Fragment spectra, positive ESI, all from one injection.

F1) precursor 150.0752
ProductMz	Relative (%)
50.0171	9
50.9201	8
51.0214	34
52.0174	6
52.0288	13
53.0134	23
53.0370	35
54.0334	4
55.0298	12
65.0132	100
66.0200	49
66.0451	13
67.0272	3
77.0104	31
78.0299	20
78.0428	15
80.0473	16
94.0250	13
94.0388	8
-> Fragments with one fitting formula: 55.0298 C2H3N2+, 53.0134 C2HN2+. Formula: undetermined. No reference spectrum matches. Eluted at 0.4 min.

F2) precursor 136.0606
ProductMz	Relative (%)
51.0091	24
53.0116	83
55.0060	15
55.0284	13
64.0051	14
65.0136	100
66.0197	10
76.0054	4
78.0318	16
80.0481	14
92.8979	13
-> Ion formula C5H6N5+; adduct and structure open. Eluted at 0.4 min.

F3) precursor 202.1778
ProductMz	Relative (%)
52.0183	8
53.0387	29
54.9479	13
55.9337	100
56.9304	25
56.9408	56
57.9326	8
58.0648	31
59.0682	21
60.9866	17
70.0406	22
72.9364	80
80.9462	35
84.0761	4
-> Tentative composition C11H24NO2+. A better scan would help confirm this. Some main peaks are unassigned, so the spectrum may be mixed. Eluted at 0.5 min.

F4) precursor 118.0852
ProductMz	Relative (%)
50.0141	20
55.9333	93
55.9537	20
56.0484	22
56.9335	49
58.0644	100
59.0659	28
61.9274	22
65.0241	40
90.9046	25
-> Tentative composition C5H12NO2+. Some main peaks are unassigned, so the spectrum may be mixed. Eluted at 0.5 min.

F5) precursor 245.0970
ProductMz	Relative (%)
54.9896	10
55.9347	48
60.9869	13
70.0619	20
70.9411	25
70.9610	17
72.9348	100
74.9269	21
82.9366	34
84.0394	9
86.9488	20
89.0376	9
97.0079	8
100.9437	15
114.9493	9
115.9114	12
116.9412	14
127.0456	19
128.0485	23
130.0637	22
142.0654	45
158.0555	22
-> Formula: undetermined. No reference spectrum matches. Eluted at 0.5 min.

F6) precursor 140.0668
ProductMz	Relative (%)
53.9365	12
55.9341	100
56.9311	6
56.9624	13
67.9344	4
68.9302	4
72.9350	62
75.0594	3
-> Reads as inorganic or metal-containing ion. Eluted at 0.5 min.

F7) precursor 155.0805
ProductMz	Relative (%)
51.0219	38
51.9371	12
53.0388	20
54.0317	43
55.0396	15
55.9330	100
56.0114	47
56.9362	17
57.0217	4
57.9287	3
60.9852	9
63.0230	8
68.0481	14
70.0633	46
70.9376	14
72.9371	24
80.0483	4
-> Likely formula C7H10N2O2 ([M+H]+, ion C7H11N2O2+). Some main peaks are unassigned, so the spectrum may be mixed. Eluted at 0.5 min.

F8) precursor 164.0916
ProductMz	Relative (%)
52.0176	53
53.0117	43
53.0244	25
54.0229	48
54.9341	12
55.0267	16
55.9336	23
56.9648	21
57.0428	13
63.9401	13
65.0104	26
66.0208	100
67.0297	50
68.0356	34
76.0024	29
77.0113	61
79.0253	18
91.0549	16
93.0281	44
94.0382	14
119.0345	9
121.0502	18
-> Ion formula C7H10N5+; adduct and structure open. A better scan would help confirm this. Eluted at 0.6 min.

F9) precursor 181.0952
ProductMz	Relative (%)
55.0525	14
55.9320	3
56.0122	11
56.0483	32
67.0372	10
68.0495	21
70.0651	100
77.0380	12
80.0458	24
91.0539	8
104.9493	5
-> Tentative composition C9H13N2O2+. Eluted at 0.6 min.
Peak formulas, by exact mass: 91.0539 = C7H7+ loss of C2H6N2O2 | 77.0380 = C6H5+ | 70.0651 = C4H8N+ | 68.0495 = C4H6N+ | 56.0483 = C3H6N+ | 56.0122 = C2H2NO+ | 55.0525 = C4H7+

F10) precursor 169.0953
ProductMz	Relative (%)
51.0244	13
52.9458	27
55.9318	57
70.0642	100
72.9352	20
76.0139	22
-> Ion formula C8H13N2O2+; adduct and structure open. A better scan would help confirm this. Some main peaks are unassigned, so the spectrum may be mixed. Eluted at 0.7 min.

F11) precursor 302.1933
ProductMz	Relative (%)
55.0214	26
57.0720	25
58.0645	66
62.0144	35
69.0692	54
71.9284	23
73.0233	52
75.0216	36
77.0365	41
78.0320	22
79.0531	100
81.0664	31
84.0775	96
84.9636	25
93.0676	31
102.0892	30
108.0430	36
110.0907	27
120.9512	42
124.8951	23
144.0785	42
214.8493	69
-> Tentative composition C15H28NO5+. A better scan would help confirm this. Eluted at 0.8 min.

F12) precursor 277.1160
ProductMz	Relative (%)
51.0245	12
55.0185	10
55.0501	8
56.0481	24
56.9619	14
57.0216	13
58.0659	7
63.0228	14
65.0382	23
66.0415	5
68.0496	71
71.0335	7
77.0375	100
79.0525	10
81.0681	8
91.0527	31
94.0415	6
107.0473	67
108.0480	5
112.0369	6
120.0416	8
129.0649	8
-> Tentatively cyclo(3-Hydroxy-Pro-Tyr), O=C1NC(Cc2ccc(O)cc2)C(=O)N2CC(O)CC12 or a related isomer (C14H16N2O4, [M+H]+). Eluted at 0.8 min.
Peak formulas, by exact mass: 129.0649 = C5H9N2O2+ | 107.0473 = C7H7O+ | 91.0527 = C7H7+ | 81.0681 = C6H9+ | 79.0525 = C6H7+ | 77.0375 = C6H5+ | 68.0496 = C4H6N+ | 65.0382 = C5H5+ | 63.0228 = C5H3+ | 58.0659 = C3H8N+ | 56.0481 = C3H6N+ | 55.0185 = C3H3O+
Structure candidates for C14H16N2O4 [M+H]+, most likely first: 0.61 cyclo(3-Hydroxy-Pro-Tyr), O=C1NC(Cc2ccc(O)cc2)C(=O)N2CC(O)CC12 | 0.39 something else

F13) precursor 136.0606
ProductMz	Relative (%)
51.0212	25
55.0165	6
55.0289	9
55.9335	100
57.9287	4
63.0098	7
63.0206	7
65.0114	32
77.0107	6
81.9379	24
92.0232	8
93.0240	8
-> Tentative composition C5H6N5+. Some main peaks are unassigned, so the spectrum may be mixed. Eluted at 0.8 min.

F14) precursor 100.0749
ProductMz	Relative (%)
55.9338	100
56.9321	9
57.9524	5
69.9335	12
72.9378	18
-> Tentative composition C5H10NO+. Some main peaks are unassigned, so the spectrum may be mixed. Eluted at 0.9 min.

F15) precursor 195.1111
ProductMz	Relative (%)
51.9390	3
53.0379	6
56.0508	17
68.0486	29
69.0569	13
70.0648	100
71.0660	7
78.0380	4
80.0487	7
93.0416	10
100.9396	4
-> Likely O=C1C2CCCN2C(=O)C2CCCN12 or a close isomer (C10H14N2O2, [M+H]+). Eluted at 0.9 min.
Peak formulas, by exact mass: 80.0487 = C5H6N+ | 70.0648 = C4H8N+ | 68.0486 = C4H6N+ | 56.0508 = C3H6N+ | 53.0379 = C4H5+
Structure candidates for C10H14N2O2 [M+H]+, most likely first: 0.72 O=C1C2CCCN2C(=O)C2CCCN12 | 0.05 C=CCC1NC(=O)C2CCCN2C1=O | 0.23 something else

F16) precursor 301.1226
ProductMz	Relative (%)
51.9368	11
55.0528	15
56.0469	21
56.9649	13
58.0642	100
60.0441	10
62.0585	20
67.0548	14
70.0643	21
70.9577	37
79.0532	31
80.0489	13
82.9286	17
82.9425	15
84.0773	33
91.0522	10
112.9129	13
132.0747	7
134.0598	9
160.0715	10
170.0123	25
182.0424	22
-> Fragments with one fitting formula: 70.0643 C4H8N+, 67.0548 C5H7+, 62.0585 C2H8NO+, 60.0441 C2H6NO+, 58.0642 C3H8N+, 55.0528 C4H7+. Often a marker: 70.0643 (proline immonium); isomers are possible. Formula: undetermined. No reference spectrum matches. Eluted at 0.9 min.

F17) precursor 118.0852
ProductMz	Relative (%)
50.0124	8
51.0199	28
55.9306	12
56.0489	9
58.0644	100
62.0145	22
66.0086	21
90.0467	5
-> Ion formula C5H12NO2+; adduct and structure open. A better scan would help confirm this. Eluted at 0.9 min.
Peak formulas, by exact mass: 58.0644 = C3H8N+ loss of C2H4O2 | 56.0489 = C3H6N+ loss of C2H6O2

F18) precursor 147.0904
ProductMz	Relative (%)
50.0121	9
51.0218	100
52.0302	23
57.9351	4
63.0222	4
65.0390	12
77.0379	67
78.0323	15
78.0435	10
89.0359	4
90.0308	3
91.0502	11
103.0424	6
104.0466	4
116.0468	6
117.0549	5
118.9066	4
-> Likely Dimethylbenzimidazole, Cc1cc2nc[nH]c2cc1C (C9H10N2, [M+H]+). Eluted at 1.0 min.
Peak formulas, by exact mass: 78.0323 = C5H4N+ loss of C4H7N | 77.0379 = C6H5+ phenyl | 65.0390 = C5H5+ loss of C4H6N2 | 63.0222 = C5H3+ loss of C4H8N2 | 51.0218 = C4H3+ loss of C5H8N2
Structure candidates for C9H10N2 [M+H]+, most likely first: 0.72 Dimethylbenzimidazole, Cc1cc2nc[nH]c2cc1C | 0.28 something else

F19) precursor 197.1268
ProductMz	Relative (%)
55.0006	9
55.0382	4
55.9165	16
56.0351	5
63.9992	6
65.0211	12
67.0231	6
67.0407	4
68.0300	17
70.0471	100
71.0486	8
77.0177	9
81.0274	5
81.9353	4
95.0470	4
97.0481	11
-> Tentative composition C10H17N2O2+. A better scan would help confirm this. Some main peaks are unassigned, so the spectrum may be mixed. Eluted at 1.1 min.

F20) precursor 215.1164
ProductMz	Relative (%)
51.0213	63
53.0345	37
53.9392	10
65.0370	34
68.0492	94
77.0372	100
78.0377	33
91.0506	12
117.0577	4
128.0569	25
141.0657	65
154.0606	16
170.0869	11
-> Likely formula C13H14N2O ([M+H]+, ion C13H15N2O+). A better scan would help confirm this. Eluted at 1.1 min.
Peak formulas, by exact mass: 77.0372 = C6H5+ | 68.0492 = C4H6N+ | 65.0370 = C5H5+ | 51.0213 = C4H3+

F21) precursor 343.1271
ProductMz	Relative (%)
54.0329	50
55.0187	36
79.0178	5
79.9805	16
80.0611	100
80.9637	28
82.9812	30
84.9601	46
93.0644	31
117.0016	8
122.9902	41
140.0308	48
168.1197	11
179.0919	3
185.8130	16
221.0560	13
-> Tentative composition C16H20N2NaO5+. Another ion of the same compound would help confirm this. Eluted at 1.1 min.
Peak formulas, by exact mass: 140.0308 = C4H7NNaO3+ | 93.0644 = C2H9N2O2+ | 79.0178 = C5H3O+ | 55.0187 = C3H3O+ | 54.0329 = C3H4N+

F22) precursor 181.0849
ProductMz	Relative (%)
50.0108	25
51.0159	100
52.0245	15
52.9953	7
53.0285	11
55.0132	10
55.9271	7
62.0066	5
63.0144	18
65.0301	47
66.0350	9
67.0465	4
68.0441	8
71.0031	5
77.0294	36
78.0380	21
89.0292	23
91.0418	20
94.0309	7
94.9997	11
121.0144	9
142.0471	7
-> Tentative composition C10H13O3+. Some main peaks are unassigned, so the spectrum may be mixed. Eluted at 1.1 min.

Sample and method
Organism: Antarctic bacteria
Instrument: Agilent QTOF
Medium: CGA
Data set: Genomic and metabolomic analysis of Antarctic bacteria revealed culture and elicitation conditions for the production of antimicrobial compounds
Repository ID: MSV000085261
